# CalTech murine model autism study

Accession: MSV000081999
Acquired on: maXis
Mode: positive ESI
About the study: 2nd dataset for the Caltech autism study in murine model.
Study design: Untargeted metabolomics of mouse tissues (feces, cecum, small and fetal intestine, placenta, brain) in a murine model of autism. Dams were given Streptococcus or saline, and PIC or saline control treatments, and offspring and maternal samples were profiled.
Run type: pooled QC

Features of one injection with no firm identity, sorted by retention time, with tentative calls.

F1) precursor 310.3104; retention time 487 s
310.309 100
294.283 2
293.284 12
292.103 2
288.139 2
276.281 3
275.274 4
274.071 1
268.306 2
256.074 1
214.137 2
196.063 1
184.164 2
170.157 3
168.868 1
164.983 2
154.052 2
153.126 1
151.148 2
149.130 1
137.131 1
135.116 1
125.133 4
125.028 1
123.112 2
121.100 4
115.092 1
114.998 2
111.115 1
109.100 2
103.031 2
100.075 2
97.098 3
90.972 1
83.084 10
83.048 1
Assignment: Probably FA 20:1 amide, C20H39NO, as [M+H]+.

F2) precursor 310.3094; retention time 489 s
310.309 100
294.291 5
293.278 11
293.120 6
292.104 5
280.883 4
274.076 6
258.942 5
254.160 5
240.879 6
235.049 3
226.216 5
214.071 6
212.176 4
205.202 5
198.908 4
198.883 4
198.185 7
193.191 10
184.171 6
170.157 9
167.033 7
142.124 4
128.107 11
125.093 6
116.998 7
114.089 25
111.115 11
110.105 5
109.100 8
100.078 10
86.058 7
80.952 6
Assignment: Best ion formula, uncertain: C20H40NO+.

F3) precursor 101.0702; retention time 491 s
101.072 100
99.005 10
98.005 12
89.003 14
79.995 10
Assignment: Best ion formula, uncertain: C4H9N2O+. A better scan would help confirm this.

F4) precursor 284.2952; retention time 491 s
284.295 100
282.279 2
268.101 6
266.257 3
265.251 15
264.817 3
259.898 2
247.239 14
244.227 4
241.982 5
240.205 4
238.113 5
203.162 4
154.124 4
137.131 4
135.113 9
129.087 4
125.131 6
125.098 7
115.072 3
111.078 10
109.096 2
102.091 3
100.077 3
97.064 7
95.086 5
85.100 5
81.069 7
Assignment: C18H38NO+; most likely C18H37NO as [M+H]+. No structure assigned.

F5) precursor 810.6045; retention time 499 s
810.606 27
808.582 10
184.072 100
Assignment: Best ion formula, uncertain: C46H85NO8P+. Confidence 0.51.
Peaks: m/z 184.072 C5H15NO4P+; m/z 810.606 precursor

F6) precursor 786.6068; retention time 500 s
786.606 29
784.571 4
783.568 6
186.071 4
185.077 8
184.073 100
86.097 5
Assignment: The ion is C44H85NO8P+. A better scan would help confirm this. Confidence 0.92.
Peaks: m/z 86.097 C5H12N+; m/z 184.073 C5H15NO4P+; m/z 786.606 precursor

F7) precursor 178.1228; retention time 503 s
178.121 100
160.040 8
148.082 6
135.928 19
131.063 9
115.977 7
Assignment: Best ion formula, uncertain: C11H16NO+.

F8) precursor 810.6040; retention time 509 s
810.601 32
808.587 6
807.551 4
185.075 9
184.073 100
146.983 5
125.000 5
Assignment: Best ion formula, uncertain: C46H85NO8P+. Confidence 0.51.
Peaks: m/z 125.000 C2H6O4P+; m/z 184.073 C5H15NO4P+; m/z 810.601 precursor

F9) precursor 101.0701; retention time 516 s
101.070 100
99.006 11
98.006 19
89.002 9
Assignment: The ion is C4H9N2O+. A better scan would help confirm this.

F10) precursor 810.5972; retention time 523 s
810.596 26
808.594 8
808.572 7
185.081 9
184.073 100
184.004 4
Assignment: C46H85NO8P+; most likely C46H84NO8P as [M+H]+. No structure assigned. Likely class: Glycerophospholipids. Confidence 0.89.
Peaks: m/z 184.073 C5H15NO4P+; m/z 185.081 C9H13O4+; m/z 810.596 precursor

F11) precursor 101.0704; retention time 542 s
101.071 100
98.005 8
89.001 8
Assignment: Best ion formula, uncertain: C4H9N2O+. A better scan would help confirm this.

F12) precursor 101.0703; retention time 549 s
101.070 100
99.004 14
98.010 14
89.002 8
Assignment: Best ion formula, uncertain: C4H9N2O+. A better scan would help confirm this.

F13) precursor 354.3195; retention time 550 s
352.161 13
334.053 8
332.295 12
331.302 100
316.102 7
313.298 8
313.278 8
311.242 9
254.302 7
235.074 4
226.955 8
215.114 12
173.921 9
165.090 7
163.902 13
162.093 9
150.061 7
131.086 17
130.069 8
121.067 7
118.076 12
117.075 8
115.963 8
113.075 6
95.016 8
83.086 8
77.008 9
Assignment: Small ions: 131.086 C10H11+, 83.086 C6H11+.

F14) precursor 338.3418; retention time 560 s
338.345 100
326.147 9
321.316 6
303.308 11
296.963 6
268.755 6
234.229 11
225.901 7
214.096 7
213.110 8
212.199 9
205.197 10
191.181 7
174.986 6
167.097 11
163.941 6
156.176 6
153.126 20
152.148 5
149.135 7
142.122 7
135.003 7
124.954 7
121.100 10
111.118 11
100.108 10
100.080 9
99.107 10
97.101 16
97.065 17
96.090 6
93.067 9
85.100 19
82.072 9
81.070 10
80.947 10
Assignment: Precursor loses NH3 to 321.316. Small ions: 97.101 C7H13+, 85.100 C6H13+, 81.070 C6H9+.

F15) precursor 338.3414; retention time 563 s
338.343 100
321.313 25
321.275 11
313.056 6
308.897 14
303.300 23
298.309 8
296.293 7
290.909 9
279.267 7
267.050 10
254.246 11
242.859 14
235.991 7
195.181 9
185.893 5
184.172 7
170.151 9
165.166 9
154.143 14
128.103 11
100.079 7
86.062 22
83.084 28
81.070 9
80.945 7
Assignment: C22H44NO+; most likely C22H43NO as [M+H]+. No structure assigned.

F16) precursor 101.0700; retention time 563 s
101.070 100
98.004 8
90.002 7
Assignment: Best ion formula, uncertain: C4H9N2O+. A better scan would help confirm this.
